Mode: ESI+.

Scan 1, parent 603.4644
99.080:2[C6H11O+] 127.114:5 155.145:2[C10H19O+] 299.224:12[C17H31O4+] 300.240:2 321.203:8 327.255:2 383.316:2 409.337:3 437.362:7 438.367:3 459.353:6 465.401:11 466.397:4 467.415:3[C29H55O4+] 487.380:6[C29H52NaO4+] 488.382:3 493.431:2[C31H57O4+] 603.464:100[C35H64NaO6+ precursor]
Assignment: Ion formula probably C35H64NaO6+. It comes off at 11.8 min.

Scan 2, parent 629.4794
327.256:18[C19H35O4+] 349.238:9 407.295:6 408.333:5 519.450:15[C35H60NaO+] 520.449:5 541.432:8[C35H57O4+ (loss of C2H9NaO2)] 563.469:16 629.479:100[C37H66NaO6+ precursor]
Assignment: Ion formula probably C37H66NaO6+. It comes off at 11.9 min.

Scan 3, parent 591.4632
282.284:17 321.204:5 327.253:9 349.240:5[C19H34NaO4+] 411.354:5 425.360:6 453.397:6 454.410:5 475.380:6[C28H52NaO4+] 481.430:9[C30H57O4+] 589.444:7 591.462:100[C34H64NaO6+ precursor]
Assignment: Ion formula probably C34H64NaO6+. Likely class: Glycerolipids. A better scan would help confirm this. It comes off at 12.0 min.

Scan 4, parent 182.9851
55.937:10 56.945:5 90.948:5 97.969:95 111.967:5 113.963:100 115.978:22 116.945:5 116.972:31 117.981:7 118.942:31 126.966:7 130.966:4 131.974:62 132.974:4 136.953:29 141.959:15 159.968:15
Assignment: Reads as inorganic or metal-containing ion. It comes off at 13.3 min.

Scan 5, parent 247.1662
107.060:8[C6H7N2+] 124.087:100[C6H10N3+] 148.087:23[C8H10N3+ (loss of C4H9N3)] 149.089:5 165.115:11[C8H13N4+ (loss of C4H6N2)]
Assignment: Ion formula probably C12H19N6+. It comes off at 13.1 min.

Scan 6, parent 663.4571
363.176:7 383.142:6[C22H24O4P+] 439.206:27[C26H32O4P+] 440.208:9 495.269:100[C30H40O4P+] 496.273:30 497.278:10 551.331:57[C34H48O4P+] 552.339:27 603.461:8 607.397:38[C38H56O4P+ (loss of C4H8)] 608.396:21 609.401:5 661.541:8 663.465:12
Assignment: [M+H]+ of C42H63O4P, probably Tris(2,4-di-tert-butylphenyl)phosphate, CC(C)(C)c1ccc(OP(=O)(Oc2ccc(C(C)(C)C)cc2C(C)(C)C)Oc2ccc(C(C)(C)C)cc2C(C)(C)C)c(C(C)(C)C)c1. Likely class: Organic phosphoric acids and derivatives. It comes off at 11.8 min.
Chance of each structure for C42H63O4P [M+H]+: 0.84 Tris(2,4-di-tert-butylphenyl)phosphate, CC(C)(C)c1ccc(OP(=O)(Oc2ccc(C(C)(C)C)cc2C(C)(C)C)Oc2ccc(C(C)(C)C)cc2C(C)(C)C)c(C(C)(C)C)c1 | 0.16 none of these

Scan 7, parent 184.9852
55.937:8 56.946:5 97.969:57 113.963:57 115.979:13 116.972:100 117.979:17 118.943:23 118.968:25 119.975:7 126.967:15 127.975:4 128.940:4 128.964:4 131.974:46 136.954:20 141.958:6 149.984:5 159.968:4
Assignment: Reads as inorganic or metal-containing ion. It comes off at 13.3 min.

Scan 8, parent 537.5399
281.297:16[C18H37N2+] 282.281:100[C18H36NO+] 283.284:19 299.308:23[C18H39N2O+] 300.310:6
Assignment: Tentatively N-[2-(hexadecanoylamino)ethyl]hexadecanamide, CCCCCCCCCCCCCCCC(=O)NCCNC(=O)CCCCCCCCCCCCCCC or a related isomer (C34H68N2O2, [M+H]+). Likely class: Fatty Acyls. It comes off at 11.9 min.
Chance of each structure for C34H68N2O2 [M+H]+: 0.68 N-[2-(hexadecanoylamino)ethyl]hexadecanamide, CCCCCCCCCCCCCCCC(=O)NCCNC(=O)CCCCCCCCCCCCCCC | 0.32 none of these

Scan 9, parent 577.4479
85.102:1[C6H13+] 95.084:1 127.112:5[C8H15O+] 137.130:1 155.144:6[C10H19O+] 183.173:1[C12H23O+] 299.223:1 327.255:4[C19H35O4+] 328.256:1 349.235:2[C19H34NaO4+] 350.239:1 355.289:8[C21H39O4+] 356.289:2 377.267:5[C21H38NaO4+] 378.270:1 383.320:13[C23H43O4+] 384.320:6 385.319:1 405.299:7[C23H42NaO4+] 406.304:3 411.351:13[C25H47O4+] 412.354:3 433.330:7[C25H46NaO4+] 434.337:2 439.382:3 440.386:1 461.354:1 575.376:1 575.422:1 577.448:100[C33H62NaO6+ precursor]
Assignment: Ion formula probably C33H62NaO6+. It comes off at 11.7 min.

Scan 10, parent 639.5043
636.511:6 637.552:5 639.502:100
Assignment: Ion formula probably C41H67O5+. A better scan would help confirm this. It comes off at 11.5 min.

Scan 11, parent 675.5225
155.145:1 253.255:1[C17H33O+] 293.212:3 299.261:2[C18H35O3+] 321.243:22 322.247:3 323.255:3 355.287:8[C21H39O4+] 356.288:2 383.319:3[C23H43O4+] 384.322:2 411.353:1[C25H47O4+] 447.315:2 465.392:1 475.337:4[C27H48NaO5+] 476.324:2 503.374:4[C29H52NaO5+] 504.371:2 522.463:2 531.400:4[C31H56NaO5+] 533.422:2 537.461:2[C35H62NaO2+] 559.442:8 560.436:3 561.443:2[C33H62NaO5+] 562.451:1 587.469:2 613.487:1 673.506:6 675.522:100[C39H72NaO7+ precursor]
Assignment: Ion formula probably C39H72NaO7+. It comes off at 11.6 min.

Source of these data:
Source given for the study: food metagenome
Mass spectrometer: maXis
Study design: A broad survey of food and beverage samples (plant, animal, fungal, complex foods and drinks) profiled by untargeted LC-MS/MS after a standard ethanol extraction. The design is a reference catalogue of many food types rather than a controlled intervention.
Extract: ethanol-water (9:1)
Method: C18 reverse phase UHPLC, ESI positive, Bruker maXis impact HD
Material: Infant_formula_NFS
Food category: food_source_complex
Setting: liquid
Dataset: GFOP - Food - Beverage - Data set 1
Tags: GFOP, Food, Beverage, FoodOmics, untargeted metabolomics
